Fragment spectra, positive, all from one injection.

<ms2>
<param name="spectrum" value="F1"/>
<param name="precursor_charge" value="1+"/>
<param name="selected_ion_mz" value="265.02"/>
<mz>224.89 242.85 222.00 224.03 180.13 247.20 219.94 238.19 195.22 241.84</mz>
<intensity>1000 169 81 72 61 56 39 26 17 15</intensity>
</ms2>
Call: Reads as inorganic or metal-containing ion. A better scan would help confirm this. Confidence 0.78. Observed at 570 s. Energy setting: 35.

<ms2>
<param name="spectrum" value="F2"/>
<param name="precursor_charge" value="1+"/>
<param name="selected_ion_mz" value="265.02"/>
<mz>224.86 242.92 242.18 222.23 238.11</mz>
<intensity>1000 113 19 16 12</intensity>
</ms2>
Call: Reads as inorganic or metal-containing ion. A better scan would help confirm this. Confidence 0.78. Observed at 572 s. Energy setting: 35.

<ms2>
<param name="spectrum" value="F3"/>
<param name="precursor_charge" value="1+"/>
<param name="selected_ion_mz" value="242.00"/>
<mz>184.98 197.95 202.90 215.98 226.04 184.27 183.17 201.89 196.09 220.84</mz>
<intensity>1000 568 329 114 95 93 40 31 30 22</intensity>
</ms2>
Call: Reads as inorganic or metal-containing ion. A better scan would help confirm this. Confidence 0.78. Observed at 573 s. Energy setting: 35.

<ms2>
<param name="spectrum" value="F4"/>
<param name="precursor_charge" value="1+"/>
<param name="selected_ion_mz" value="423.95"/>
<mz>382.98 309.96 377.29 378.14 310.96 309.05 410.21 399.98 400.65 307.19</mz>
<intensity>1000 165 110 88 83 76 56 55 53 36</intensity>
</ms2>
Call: Reads as inorganic or metal-containing ion. A better scan would help confirm this. Confidence 0.78. Observed at 574 s. Energy setting: 35.

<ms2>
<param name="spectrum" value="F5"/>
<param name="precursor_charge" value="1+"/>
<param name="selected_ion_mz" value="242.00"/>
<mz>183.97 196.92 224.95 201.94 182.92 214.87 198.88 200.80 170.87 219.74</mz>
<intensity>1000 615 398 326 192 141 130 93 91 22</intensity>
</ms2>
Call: Reads as inorganic or metal-containing ion. A better scan would help confirm this. Confidence 0.78. Observed at 575 s. Energy setting: 35.

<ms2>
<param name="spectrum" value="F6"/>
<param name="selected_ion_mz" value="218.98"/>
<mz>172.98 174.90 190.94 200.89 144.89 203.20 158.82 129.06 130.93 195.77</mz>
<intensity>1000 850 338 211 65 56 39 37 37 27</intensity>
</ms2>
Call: Tentative composition C7H4N2NaO3S+. The call may need more than this one scan. Observed at 580 s. Energy setting: 35.

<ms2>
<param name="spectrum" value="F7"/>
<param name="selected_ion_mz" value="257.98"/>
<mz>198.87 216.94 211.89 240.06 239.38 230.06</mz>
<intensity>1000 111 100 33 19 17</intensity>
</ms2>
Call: Reads as inorganic or metal-containing ion. A better scan would help confirm this. Confidence 0.78. Observed at 594 s. Energy setting: 35.

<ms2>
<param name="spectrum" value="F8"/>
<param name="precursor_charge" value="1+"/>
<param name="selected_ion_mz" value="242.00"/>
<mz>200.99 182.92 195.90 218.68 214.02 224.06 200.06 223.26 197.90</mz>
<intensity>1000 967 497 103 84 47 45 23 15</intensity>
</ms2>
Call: Reads as inorganic or metal-containing ion. A better scan would help confirm this. Confidence 0.78. Observed at 595 s. Energy setting: 35.

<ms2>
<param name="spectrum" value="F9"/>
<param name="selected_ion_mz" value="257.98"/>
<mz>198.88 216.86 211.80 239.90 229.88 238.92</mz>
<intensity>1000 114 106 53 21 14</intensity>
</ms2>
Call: Reads as inorganic or metal-containing ion. A better scan would help confirm this. Confidence 0.78. Observed at 596 s. Energy setting: 35.

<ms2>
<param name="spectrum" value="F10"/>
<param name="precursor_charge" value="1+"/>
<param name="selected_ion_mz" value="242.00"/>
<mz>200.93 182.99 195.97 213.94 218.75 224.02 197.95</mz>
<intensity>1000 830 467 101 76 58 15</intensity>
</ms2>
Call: Reads as inorganic or metal-containing ion. A better scan would help confirm this. Confidence 0.78. Observed at 596 s. Energy setting: 35.

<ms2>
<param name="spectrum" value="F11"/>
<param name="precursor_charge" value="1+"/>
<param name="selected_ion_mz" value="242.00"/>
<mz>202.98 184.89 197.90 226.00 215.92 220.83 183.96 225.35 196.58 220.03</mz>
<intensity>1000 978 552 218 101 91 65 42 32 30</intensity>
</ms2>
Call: Reads as inorganic or metal-containing ion. A better scan would help confirm this. Confidence 0.78. Observed at 604 s. Energy setting: 35.

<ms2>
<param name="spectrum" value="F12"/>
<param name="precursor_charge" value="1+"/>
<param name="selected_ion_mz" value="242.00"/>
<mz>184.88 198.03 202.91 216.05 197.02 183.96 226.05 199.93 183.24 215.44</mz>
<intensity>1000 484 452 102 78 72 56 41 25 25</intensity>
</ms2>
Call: Reads as inorganic or metal-containing ion. A better scan would help confirm this. Confidence 0.78. Observed at 607 s. Energy setting: 35.

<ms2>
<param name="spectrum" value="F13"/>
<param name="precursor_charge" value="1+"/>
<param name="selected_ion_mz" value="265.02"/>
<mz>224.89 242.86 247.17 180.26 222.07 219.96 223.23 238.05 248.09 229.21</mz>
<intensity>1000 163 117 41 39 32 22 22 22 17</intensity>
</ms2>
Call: Reads as inorganic or metal-containing ion. A better scan would help confirm this. Confidence 0.78. Observed at 610 s. Energy setting: 35.

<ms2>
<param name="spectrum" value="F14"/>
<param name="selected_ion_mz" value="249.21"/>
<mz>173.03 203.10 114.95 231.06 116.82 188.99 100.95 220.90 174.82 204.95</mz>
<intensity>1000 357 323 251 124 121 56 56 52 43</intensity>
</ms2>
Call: Tentative composition C13H29O4+. The call may need more than this one scan. Observed at 615 s. Energy setting: 35.

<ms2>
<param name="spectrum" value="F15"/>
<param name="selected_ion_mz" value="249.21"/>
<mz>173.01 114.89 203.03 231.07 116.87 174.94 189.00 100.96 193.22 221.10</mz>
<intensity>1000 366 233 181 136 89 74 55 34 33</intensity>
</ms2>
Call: Ion formula C13H29O4+; adduct and structure open. A better scan would help confirm this. Observed at 620 s. Energy setting: 35.

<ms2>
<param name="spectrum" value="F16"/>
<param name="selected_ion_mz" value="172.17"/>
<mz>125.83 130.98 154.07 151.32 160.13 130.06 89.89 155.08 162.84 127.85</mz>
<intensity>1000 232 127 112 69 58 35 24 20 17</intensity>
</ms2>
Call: Tentative composition C10H22NO+. A better scan would help confirm this. Observed at 621 s. Energy setting: 35.

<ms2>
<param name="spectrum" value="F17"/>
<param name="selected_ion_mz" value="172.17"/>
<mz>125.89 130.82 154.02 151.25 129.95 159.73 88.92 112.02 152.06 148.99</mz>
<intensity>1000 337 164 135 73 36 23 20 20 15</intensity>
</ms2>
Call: Tentative composition C10H22NO+. A better scan would help confirm this. The spectrum may be mixed. Observed at 625 s. Energy setting: 35.

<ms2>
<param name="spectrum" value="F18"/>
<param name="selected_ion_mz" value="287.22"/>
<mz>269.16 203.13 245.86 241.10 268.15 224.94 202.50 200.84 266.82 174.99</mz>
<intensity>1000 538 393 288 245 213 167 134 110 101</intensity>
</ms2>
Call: Tentative composition C16H31O4+. The call may need more than this one scan. Observed at 626 s. Energy setting: 35.

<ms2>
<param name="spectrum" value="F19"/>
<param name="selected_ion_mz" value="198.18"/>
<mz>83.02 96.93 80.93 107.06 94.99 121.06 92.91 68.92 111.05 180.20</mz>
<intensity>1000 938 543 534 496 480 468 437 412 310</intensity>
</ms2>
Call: Tentative composition C12H24NO+. A better scan would help confirm this. Observed at 626 s. Energy setting: 35.

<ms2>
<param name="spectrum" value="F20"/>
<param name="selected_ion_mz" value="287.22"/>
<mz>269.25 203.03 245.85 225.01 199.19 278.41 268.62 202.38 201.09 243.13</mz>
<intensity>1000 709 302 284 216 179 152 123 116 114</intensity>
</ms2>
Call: Tentative composition C16H31O4+. The call may need more than this one scan. Observed at 628 s. Energy setting: 35.

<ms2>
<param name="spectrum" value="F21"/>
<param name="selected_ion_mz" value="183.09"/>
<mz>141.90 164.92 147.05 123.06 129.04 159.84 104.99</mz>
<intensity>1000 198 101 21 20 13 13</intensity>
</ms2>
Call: Tentative composition C6H15O6+. The call may need more than this one scan. The spectrum may be mixed. Observed at 629 s. Energy setting: 35.

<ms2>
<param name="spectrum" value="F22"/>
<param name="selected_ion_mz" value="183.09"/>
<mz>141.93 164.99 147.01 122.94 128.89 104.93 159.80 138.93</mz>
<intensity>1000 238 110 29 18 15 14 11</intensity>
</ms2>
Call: Ion formula C6H15O6+; adduct and structure open. A better scan would help confirm this. The spectrum may be mixed. Observed at 631 s. Energy setting: 35.

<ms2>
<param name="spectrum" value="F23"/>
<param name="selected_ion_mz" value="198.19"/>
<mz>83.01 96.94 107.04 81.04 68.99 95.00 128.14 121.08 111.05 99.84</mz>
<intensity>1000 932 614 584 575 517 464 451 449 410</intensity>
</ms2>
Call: Tentative composition C12H24NO+. A better scan would help confirm this. Observed at 633 s. Energy setting: 35.

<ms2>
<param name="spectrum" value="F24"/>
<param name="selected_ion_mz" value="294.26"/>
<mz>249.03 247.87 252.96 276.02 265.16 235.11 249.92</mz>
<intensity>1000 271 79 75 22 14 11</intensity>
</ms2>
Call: Tentative composition C15H36NO4+. The call may need more than this one scan. Observed at 633 s. Energy setting: 35.

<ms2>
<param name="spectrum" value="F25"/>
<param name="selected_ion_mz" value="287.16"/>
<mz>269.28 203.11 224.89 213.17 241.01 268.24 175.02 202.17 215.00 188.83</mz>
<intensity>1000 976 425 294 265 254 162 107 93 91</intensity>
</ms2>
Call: Tentative composition C13H28KO4+. Another ion of the same compound would help confirm this. Observed at 636 s. Energy setting: 35.

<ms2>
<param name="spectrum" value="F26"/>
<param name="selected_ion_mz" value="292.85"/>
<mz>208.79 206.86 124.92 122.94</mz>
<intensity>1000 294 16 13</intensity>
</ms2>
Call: Reads as inorganic or metal-containing ion. A better scan would help confirm this. Confidence 0.78. Observed at 655 s. Energy setting: 35.

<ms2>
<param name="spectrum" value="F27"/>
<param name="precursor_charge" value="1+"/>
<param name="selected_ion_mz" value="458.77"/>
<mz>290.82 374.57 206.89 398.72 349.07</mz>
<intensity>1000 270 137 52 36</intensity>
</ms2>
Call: Reads as inorganic or metal-containing ion. A better scan would help confirm this. Confidence 0.78. Observed at 674 s. Energy setting: 35.

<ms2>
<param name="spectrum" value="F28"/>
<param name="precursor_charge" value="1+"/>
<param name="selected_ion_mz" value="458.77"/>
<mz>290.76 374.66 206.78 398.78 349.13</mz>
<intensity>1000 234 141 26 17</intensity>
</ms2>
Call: Reads as inorganic or metal-containing ion. A better scan would help confirm this. Confidence 0.78. Observed at 675 s. Energy setting: 35.

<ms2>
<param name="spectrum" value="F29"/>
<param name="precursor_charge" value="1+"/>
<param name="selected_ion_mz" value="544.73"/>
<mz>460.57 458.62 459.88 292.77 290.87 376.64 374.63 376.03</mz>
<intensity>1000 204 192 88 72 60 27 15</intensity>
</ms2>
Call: Reads as inorganic or metal-containing ion. A better scan would help confirm this. Confidence 0.78. Observed at 679 s. Energy setting: 35.

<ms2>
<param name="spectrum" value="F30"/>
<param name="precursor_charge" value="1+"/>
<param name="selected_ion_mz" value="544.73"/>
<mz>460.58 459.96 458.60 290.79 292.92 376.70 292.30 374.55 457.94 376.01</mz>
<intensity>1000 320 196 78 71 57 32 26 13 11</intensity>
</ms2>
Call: Reads as inorganic or metal-containing ion. A better scan would help confirm this. Confidence 0.78. Observed at 681 s. Energy setting: 35.

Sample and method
Listed for the study as a whole: Petroselinum crispum, blank sample
Mass spectrometer: LTQ-FT (Thermo Fisher Scientific)
Run details: treatment: greenhouse grown, 15N labeled; organism: Petroselinum crispum; tissue: shoot
Data set: LC-MS analysis of parsley
